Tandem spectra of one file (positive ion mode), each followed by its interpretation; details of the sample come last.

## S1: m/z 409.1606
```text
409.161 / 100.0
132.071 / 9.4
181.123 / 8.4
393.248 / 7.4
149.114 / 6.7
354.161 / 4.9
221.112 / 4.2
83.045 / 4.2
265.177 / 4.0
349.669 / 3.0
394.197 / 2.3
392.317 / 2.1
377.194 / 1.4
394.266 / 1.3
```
Ion formula probably C22H26NaO6+. A better scan would help confirm this. RT = 119 s

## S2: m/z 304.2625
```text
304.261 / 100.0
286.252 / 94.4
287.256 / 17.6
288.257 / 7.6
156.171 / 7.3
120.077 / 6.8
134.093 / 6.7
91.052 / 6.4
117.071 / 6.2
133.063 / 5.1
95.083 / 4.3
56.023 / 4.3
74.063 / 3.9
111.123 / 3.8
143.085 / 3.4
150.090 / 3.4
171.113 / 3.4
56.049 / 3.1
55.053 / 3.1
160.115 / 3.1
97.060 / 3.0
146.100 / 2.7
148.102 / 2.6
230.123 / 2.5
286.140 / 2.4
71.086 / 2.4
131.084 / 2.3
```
Likely formula C20H33NO ([M+H]+, ion C20H34NO+). A better scan would help confirm this. Confidence 0.74. RT = 124 s.
Fragment ions: 304.261: C20H34NO+ (precursor); 286.252: C20H32N+; 133.063: C9H9O+; 117.071: C9H9+

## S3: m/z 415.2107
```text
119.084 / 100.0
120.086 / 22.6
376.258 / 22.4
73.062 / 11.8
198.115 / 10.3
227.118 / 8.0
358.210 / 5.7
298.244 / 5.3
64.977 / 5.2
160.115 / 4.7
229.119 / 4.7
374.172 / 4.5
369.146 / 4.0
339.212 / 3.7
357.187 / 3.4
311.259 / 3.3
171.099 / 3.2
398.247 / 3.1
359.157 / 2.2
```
Ion formula probably C24H31O6+. A better scan would help confirm this. Confidence 0.85. RT = 124 s.
Fragment ions: 119.084: C9H11+
Structure candidates, most likely first: 5% Schizandrin, COc1cc2c(c(OC)c1OC)-c1c(cc(OC)c(OC)c1OC)CC(C)(O)C(C)C2 as [M+H-H2O]+; 3% Dimethyldibenzylidene sorbitol, Cc1ccc(C2OC3COC(c4ccc(C)c(C)c4)OC3C(C(O)CO)O2)cc1C as [M+H]+; 3% CCc1ccc(C2OC3COC(c4ccc(CC)cc4)OC3C(C(O)CO)O2)cc1 as [M+H]+; 89% none of these

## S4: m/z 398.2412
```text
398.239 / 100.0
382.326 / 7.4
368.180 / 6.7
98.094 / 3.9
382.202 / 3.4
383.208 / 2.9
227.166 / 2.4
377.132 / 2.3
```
Composition C21H33N3NaO3+; not identified further. Another ion of the same compound would help confirm this. RT = 125 s

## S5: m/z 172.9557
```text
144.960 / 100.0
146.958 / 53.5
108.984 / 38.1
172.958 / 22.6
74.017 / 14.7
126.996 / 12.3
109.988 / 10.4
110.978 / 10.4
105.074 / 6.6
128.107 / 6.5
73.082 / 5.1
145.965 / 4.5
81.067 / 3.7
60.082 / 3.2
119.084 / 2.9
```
Likely inorganic or metal-containing ion. Confidence 0.80. RT = 131 s

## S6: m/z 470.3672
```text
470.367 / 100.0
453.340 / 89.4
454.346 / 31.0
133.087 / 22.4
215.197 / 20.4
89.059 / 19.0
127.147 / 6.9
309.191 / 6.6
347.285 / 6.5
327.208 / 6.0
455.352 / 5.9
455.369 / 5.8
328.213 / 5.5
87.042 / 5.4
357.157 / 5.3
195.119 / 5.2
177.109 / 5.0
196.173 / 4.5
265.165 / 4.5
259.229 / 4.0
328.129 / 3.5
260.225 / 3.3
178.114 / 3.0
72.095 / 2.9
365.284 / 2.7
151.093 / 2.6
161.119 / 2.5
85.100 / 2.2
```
Tentatively CCCCCCCCCOCCOCCOCCOCCOCCOCCOCCO (C23H48O8, [M+NH4]+). A better scan would help confirm this. Confidence 0.50. RT = 133 s.
Fragment ions: 470.367: C23H52NO8+ (precursor); 453.340: C23H49O8+; 133.087: C6H13O3+; 127.147: C9H19+; 89.059: C4H9O2+
Structure candidates for C23H48O8 [M+NH4]+, most likely first: 50% CCCCCCCCCOCCOCCOCCOCCOCCOCCOCCO; 50% none of these

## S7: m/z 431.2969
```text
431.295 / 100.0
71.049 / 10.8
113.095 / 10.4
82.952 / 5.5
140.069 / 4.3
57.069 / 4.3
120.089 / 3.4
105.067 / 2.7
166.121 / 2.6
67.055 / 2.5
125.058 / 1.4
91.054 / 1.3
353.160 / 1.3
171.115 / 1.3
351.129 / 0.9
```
Likely formula C21H44O7 ([M+Na]+, ion C21H44NaO7+). Another ion of the same compound would help confirm this. Confidence 0.75. RT = 134 s.
Fragment ions: 431.295: C21H44NaO7+ (precursor); 113.095: C7H13O+; 91.054: C7H7+; 71.049: C4H7O+; 67.055: C5H7+; 57.069: C4H9+

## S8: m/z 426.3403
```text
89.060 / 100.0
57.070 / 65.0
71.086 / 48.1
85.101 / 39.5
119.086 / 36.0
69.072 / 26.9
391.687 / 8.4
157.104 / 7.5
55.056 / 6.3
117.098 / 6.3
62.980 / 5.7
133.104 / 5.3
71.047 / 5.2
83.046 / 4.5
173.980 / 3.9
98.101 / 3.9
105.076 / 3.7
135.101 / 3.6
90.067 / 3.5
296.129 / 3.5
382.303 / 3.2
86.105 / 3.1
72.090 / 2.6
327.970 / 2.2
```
Likely formula C21H44O7 ([M+NH4]+, ion C21H48NO7+). Confidence 0.78. RT = 134 s.
Fragment ions: 119.086: C9H11+; 89.060: C4H9O2+; 85.101: C6H13+; 71.086: C5H11+; 71.047: C4H7O+; 57.070: C4H9+
Structure candidates for C21H44O7 [M+NH4]+, most likely first: 37% CCCCCCCCCOCCOCCOCCOCCOCCOCCO; 63% none of these

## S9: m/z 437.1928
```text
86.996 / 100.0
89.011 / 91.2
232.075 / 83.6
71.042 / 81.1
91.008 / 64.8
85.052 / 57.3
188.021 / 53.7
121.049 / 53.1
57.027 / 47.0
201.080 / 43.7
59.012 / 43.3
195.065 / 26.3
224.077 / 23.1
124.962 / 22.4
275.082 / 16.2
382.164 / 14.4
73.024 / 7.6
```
Ion formula probably C24H30NaO6+. Another ion of the same compound would help confirm this. Some main peaks are unassigned, so the spectrum may be mixed. RT = 137 s

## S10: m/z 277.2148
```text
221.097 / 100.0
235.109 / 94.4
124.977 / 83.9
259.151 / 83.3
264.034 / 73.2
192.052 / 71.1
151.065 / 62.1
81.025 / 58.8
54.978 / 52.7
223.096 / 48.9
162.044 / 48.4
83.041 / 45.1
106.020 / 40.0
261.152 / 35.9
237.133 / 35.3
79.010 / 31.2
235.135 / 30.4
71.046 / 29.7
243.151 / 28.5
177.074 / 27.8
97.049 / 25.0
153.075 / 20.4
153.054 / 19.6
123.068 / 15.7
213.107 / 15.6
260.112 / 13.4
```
Ion formula probably C18H29O2+. A better scan would help confirm this. Some main peaks are unassigned, so the spectrum may be mixed. RT = 138 s

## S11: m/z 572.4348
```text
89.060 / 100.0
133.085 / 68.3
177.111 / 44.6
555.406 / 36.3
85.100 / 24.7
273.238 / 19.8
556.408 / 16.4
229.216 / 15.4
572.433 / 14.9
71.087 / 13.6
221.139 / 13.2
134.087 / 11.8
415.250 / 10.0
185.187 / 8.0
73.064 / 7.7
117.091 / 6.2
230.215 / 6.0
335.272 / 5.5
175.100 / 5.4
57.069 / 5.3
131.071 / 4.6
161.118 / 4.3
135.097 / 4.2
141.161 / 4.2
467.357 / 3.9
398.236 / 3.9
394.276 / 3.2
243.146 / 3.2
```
[M+NH4]+ of C28H58O10; a weak lead is CCCCCCCCCCOCCOCCOCCOCCOCCOCCOCCOCCOCCO or something close to it. Class: Organooxygen compounds. Confidence 0.53. RT = 139 s.
Fragment ions: 572.433: C28H62NO10+ (precursor); 555.406: C28H59O10+; 415.250: C18H39O10+; 229.216: C14H29O2+; 221.139: C10H21O5+; 177.111: C8H17O4+; 161.118: C8H17O3+; 133.085: C6H13O3+; 131.071: C6H11O3+; 117.091: C6H13O2+; 89.060: C4H9O2+; 85.100: C6H13+; 73.064: C4H9O+; 71.087: C5H11+; 57.069: C4H9+
Structure candidates for C28H58O10 [M+NH4]+, most likely first: 53% CCCCCCCCCCOCCOCCOCCOCCOCCOCCOCCOCCOCCO; 47% none of these

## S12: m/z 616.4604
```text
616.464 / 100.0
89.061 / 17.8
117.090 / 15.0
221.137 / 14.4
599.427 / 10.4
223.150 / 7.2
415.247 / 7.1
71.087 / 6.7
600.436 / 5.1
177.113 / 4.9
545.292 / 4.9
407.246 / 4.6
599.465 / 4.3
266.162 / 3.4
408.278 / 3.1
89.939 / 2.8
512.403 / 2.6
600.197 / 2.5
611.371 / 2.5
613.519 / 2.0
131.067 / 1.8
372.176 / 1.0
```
Ion formula probably C30H66NO11+. RT = 139 s

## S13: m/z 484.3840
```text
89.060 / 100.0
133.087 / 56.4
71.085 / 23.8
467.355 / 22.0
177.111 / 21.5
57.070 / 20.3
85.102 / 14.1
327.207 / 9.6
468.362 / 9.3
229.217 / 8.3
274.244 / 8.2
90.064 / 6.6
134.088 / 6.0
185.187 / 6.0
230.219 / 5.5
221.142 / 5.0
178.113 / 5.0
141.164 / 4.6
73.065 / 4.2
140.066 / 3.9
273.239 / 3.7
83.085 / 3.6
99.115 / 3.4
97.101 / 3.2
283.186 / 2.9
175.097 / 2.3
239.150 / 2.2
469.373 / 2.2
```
[M+NH4]+ of C24H50O8; a weak lead is CCCCCCCCCCOCCOCCOCCOCCOCCOCCOCCO or something close to it. Class: Organooxygen compounds. Confidence 0.66. RT = 140 s.
Fragment ions: 467.355: C24H51O8+; 229.217: C14H29O2+; 177.111: C8H17O4+; 141.164: C10H21+; 133.087: C6H13O3+; 89.060: C4H9O2+; 85.102: C6H13+; 73.065: C4H9O+; 71.085: C5H11+; 57.070: C4H9+
Structure candidates for C24H50O8 [M+NH4]+, most likely first: 66% CCCCCCCCCCOCCOCCOCCOCCOCCOCCOCCO; 34% none of these

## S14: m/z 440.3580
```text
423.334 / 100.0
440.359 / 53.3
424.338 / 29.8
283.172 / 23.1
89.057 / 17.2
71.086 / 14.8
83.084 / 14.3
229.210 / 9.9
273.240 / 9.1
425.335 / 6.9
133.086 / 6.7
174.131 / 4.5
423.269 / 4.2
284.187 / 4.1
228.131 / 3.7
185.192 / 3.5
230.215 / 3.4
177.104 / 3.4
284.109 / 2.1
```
Likely formula C22H46O7 ([M+NH4]+, ion C22H50NO7+). A better scan would help confirm this. Confidence 0.93. RT = 142 s.
Fragment ions: 440.359: C22H50NO7+ (precursor); 423.334: C22H47O7+; 283.172: C12H27O7+; 133.086: C6H13O3+; 83.084: C6H11+; 71.086: C5H11+
Structure candidates for C22H46O7 [M+NH4]+, most likely first: 41% CCCCCCCCCCOCCOCCOCCOCCOCCOCCO; 5% CC(C)CCCCCCCOCCOCCOCCOCCOCCOCCO; 54% none of these

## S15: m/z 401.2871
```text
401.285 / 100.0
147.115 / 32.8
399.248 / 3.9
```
Likely formula C20H42O6 ([M+Na]+, ion C20H42NaO6+). Another ion of the same compound would help confirm this. Confidence 0.80. RT = 143 s

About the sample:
Species: Antarctic bacteria
Acquired on: Agilent QTOF
Dataset: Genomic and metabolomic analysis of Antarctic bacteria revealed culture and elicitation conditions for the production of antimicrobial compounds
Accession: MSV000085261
